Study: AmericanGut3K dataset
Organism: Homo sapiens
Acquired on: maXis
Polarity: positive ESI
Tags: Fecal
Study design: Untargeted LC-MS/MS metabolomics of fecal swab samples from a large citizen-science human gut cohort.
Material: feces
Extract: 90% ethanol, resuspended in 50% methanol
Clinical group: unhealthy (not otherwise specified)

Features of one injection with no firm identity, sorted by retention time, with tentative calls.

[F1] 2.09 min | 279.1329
114.053;8 116.069;74(C5H10NO2+) 117.073;4 119.049;8(C8H7O+) 136.075;100(C8H10NO+) 137.078;6 262.107;6(C14H16NO4+ loss of NH3) 277.127;9 279.132;88
What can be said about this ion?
[M+H]+ of C14H18N2O4; a weak lead is tyrosyl-proline, NC(Cc1ccc(O)cc1)C(=O)N1CCCC1C(=O)O or something close to it. A better scan would help confirm this. Confidence 0.69.
Ranked candidates for C14H18N2O4 [M+H]+: tyrosyl-proline, NC(Cc1ccc(O)cc1)C(=O)N1CCCC1C(=O)O, p=42%; not listed, p=58%

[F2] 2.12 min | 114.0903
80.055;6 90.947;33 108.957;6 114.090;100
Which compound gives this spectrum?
Reads as inorganic or metal-containing ion. A better scan would help confirm this. Confidence 0.66.

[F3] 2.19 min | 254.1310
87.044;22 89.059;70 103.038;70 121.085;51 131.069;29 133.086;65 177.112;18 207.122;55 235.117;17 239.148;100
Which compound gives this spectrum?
No formula scored well. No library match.

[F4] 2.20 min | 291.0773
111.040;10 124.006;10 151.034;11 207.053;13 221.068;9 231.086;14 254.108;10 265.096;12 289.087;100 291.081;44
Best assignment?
No formula scored well. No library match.

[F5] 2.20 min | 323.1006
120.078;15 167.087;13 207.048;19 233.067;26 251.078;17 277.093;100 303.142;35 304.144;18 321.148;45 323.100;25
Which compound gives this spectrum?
Best ion formula, uncertain: C18H15N2O4+. A better scan would help confirm this.

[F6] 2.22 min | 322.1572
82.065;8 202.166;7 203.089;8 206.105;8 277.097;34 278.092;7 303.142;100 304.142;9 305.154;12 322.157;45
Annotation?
Best ion formula, uncertain: C19H20N3O2+. A better scan would help confirm this.

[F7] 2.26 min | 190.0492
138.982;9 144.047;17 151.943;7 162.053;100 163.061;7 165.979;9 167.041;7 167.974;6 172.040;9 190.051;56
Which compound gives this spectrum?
Best ion formula, uncertain: C10H8NO3+. A better scan would help confirm this.

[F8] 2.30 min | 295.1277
84.042;15 86.094;36 120.081;89(C8H10N+) 135.115;12 163.037;14 166.084;100 186.091;15(C12H12NO+) 192.095;12 232.097;20(C13H14NO3+ loss of CH5NO2) 295.127;80
Best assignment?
[M+H]+ of C14H18N2O5; best candidate, uncertain: Glutamylphenylalanine, NC(CCC(=O)NC(Cc1ccccc1)C(=O)O)C(=O)O. Confidence 0.58.
Ranked candidates for C14H18N2O5 [M+H]+: Glutamylphenylalanine, NC(CCC(=O)NC(Cc1ccccc1)C(=O)O)C(=O)O, p=58%; not listed, p=42%
